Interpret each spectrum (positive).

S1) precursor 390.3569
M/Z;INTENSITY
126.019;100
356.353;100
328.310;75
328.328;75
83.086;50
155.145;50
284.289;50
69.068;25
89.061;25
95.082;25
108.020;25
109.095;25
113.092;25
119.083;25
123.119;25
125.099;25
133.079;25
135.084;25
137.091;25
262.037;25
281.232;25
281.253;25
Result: Small ions: 126.019 C5H4NO3+, 83.086 C6H11+, 69.068 C5H9+. Elutes at 43 s.

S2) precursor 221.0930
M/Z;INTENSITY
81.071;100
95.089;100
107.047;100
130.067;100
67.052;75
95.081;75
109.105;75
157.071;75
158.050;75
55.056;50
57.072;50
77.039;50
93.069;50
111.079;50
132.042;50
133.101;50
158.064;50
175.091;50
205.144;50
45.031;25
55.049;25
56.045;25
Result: The ion is C11H13N2O3+. This scan alone may not settle the call. Some main peaks are unassigned, so the spectrum may be mixed. The spectrum may be mixed. Elutes at 44 s.

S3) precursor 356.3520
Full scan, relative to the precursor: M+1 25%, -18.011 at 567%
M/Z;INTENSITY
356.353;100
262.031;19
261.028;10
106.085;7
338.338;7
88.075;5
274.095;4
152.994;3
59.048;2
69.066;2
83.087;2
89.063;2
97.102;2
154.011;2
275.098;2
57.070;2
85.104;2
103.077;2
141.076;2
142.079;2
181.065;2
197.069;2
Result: The ion is C22H46NO2+. This scan alone may not settle the call. Elutes at 43 s.

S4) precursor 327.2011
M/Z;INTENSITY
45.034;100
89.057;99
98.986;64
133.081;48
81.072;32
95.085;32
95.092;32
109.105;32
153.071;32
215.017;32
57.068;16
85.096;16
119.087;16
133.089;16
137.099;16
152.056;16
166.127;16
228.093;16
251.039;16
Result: The ion is C14H31O8+. This scan alone may not settle the call. Some main peaks are unassigned, so the spectrum may be mixed. Elutes at 44 s.

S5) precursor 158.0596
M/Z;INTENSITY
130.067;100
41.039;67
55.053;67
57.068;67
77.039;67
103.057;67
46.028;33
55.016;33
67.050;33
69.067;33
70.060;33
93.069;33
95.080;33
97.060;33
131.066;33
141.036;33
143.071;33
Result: The ion is C10H8NO+. This scan alone may not settle the call. The spectrum may be mixed. Elutes at 44 s.

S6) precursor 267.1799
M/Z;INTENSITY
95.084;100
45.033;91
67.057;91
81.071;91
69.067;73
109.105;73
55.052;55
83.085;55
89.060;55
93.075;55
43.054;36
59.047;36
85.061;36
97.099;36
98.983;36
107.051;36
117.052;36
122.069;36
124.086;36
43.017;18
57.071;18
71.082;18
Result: Small ions: 89.060 C4H9O2+, 81.071 C6H9+, 57.071 C4H9+, 45.033 C2H5O+, 43.054 C3H7+, 43.017 C2H3O+. Often a marker: 89.060 (polyethylene glycol unit); isomers are possible. Elutes at 43 s.

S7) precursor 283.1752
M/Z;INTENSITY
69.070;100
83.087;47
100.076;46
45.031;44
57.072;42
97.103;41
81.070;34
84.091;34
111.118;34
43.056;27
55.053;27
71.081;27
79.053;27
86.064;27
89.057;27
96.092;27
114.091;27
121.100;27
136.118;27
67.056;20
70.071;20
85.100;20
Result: The ion is C12H27O7+. This scan alone may not settle the call. Some main peaks are unassigned, so the spectrum may be mixed. The spectrum may be mixed. Elutes at 43 s.

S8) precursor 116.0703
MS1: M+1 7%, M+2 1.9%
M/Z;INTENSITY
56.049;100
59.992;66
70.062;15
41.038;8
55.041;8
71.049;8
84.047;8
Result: C5H10NO2+; most likely C5H9NO2 as [M+H]+. No structure assigned. (p = 0.72). Elutes at 44 s.
Annotated peaks: 71.049 C4H7O+; 56.049 C3H6N+; 41.038 C3H5+

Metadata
Organism: Homo sapiens
Acquired on: ABI Sciex 6600 TripleTOF
Study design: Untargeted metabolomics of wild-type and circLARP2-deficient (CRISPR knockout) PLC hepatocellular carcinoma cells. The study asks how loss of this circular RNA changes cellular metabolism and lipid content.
Genotype: circLARP2 knockout
Strain: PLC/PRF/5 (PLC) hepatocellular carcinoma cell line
Material: Cultured cells
This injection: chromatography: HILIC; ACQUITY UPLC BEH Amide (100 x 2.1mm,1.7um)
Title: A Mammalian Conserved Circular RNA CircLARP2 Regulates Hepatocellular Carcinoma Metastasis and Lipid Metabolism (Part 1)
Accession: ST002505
